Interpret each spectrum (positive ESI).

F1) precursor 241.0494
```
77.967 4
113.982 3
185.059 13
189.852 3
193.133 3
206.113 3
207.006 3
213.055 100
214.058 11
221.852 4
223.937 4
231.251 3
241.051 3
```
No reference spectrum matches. Ranked ion formulas (unconfirmed): C14H9O4+ (score 0.32, explains 37%). Precursor loses CO to 213.055.

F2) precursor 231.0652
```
163.039 3
175.075 6 (C11H11O2+ (loss of C2O2))
185.059 11 (C12H9O2+ (loss of CH2O2))
189.054 5 (C11H9O3+ (loss of C2H2O))
203.070 33 (C12H11O3+ (loss of CO))
204.074 3
213.054 100 (C13H9O3+ (loss of H2O))
214.058 12
```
Likely formula C13H10O4 ([M+H]+, ion C13H11O4+). Confidence 0.76.
Possible structures for C13H10O4 [M+H]+ (probability): 9% 5-OH-3-methylnaphtho[2-3-c]furan-4,9-dione, Cc1occ2c1C(=O)C1C(O)=CC=CC1C2=O; 3% Nocardione A, CC1CC2=C(O1)c1cccc(O)c1C(=O)C2=O; 88% not listed

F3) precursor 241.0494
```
60.928 3
66.006 3
84.054 3
92.946 4
96.058 3
103.133 3
113.021 4
126.896 4
133.001 4
135.104 3
144.873 3
185.060 13 (C12H9O2+ (loss of C2O2))
200.779 4
201.241 4
207.769 5
213.055 100 (C13H9O3+ (loss of CO))
214.058 14
223.266 4
223.775 4
```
Likely formula C14H8O4 ([M+H]+, ion C14H9O4+). Confidence 0.81.

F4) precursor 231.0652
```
175.075 5 (C11H11O2+ (loss of C2O2))
185.059 10 (C12H9O2+ (loss of CH2O2))
189.054 5 (C11H9O3+ (loss of C2H2O))
203.070 34 (C12H11O3+ (loss of CO))
204.073 3
213.054 100 (C13H9O3+ (loss of H2O))
214.058 12
```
Likely formula C13H10O4 ([M+H]+, ion C13H11O4+). Confidence 0.76.
Possible structures for C13H10O4 [M+H]+ (probability): 9% 5-OH-3-methylnaphtho[2-3-c]furan-4,9-dione, Cc1occ2c1C(=O)C1C(O)=CC=CC1C2=O; 3% Nocardione A, CC1CC2=C(O1)c1cccc(O)c1C(=O)C2=O; 88% not listed

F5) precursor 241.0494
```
60.966 4
64.945 4
75.102 4
84.026 4
90.057 4
120.085 4
123.131 3
124.889 4
136.121 4
158.991 3
161.099 4
163.154 4
181.043 3
185.059 12 (C12H9O2+ (loss of C2O2))
194.988 4
198.903 9
205.156 4
206.139 4
213.054 100 (C13H9O3+ (loss of CO))
214.058 12
231.019 4
234.249 4
```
Tentative composition C14H9O4+. Confidence 0.74.

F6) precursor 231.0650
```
175.075 4 (C11H11O2+ (loss of C2O2))
185.059 11 (C12H9O2+ (loss of CH2O2))
189.054 5 (C11H9O3+ (loss of C2H2O))
203.070 33 (C12H11O3+ (loss of CO))
204.073 3
213.054 100 (C13H9O3+ (loss of H2O))
214.058 11
```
Likely formula C13H10O4 ([M+H]+, ion C13H11O4+). Confidence 0.76.
Possible structures for C13H10O4 [M+H]+ (probability): 9% 5-OH-3-methylnaphtho[2-3-c]furan-4,9-dione, Cc1occ2c1C(=O)C1C(O)=CC=CC1C2=O; 3% Nocardione A, CC1CC2=C(O1)c1cccc(O)c1C(=O)C2=O; 88% not listed

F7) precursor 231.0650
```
175.075 5 (C11H11O2+ (loss of C2O2))
185.059 11 (C12H9O2+ (loss of CH2O2))
189.054 4 (C11H9O3+ (loss of C2H2O))
203.070 36 (C12H11O3+ (loss of CO))
204.073 4
213.055 100 (C13H9O3+ (loss of H2O))
214.058 11
```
Likely formula C13H10O4 ([M+H]+, ion C13H11O4+). Confidence 0.76.
Possible structures for C13H10O4 [M+H]+ (probability): 9% 5-OH-3-methylnaphtho[2-3-c]furan-4,9-dione, Cc1occ2c1C(=O)C1C(O)=CC=CC1C2=O; 3% Nocardione A, CC1CC2=C(O1)c1cccc(O)c1C(=O)C2=O; 88% not listed

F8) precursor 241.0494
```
60.952 3
79.088 4
86.930 5
90.063 4
99.091 3
102.906 4
105.875 4
106.048 5
119.061 4
151.142 4
171.222 4
179.008 4
184.795 4
185.059 11 (C12H9O2+ (loss of C2O2))
198.898 8
201.218 4
213.055 100 (C13H9O3+ (loss of CO))
214.058 14
216.023 4
217.008 4
```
Tentative composition C14H9O4+. Confidence 0.74.

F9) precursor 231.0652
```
163.039 3
175.075 5 (C11H11O2+ (loss of C2O2))
185.060 11 (C12H9O2+ (loss of CH2O2))
189.054 4 (C11H9O3+ (loss of C2H2O))
203.070 34 (C12H11O3+ (loss of CO))
204.073 4
213.055 100 (C13H9O3+ (loss of H2O))
214.058 12
```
Likely formula C13H10O4 ([M+H]+, ion C13H11O4+). Confidence 0.76.
Possible structures for C13H10O4 [M+H]+ (probability): 9% 5-OH-3-methylnaphtho[2-3-c]furan-4,9-dione, Cc1occ2c1C(=O)C1C(O)=CC=CC1C2=O; 3% Nocardione A, CC1CC2=C(O1)c1cccc(O)c1C(=O)C2=O; 88% not listed

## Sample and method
Instrument: LTQ Orbitrap
Study design: Reference polyphenol standards (flavonoids) were analysed by direct infusion nanoESI with multi-stage MSn fragmentation to build spectral trees. The aim is compound differentiation and annotation, not a biological comparison.
This injection: extract: 75% methanol with 0.1% formic acid; material: polyphenol standard compound; run type: standard
Title: MSn study of polyphenol standards
MassIVE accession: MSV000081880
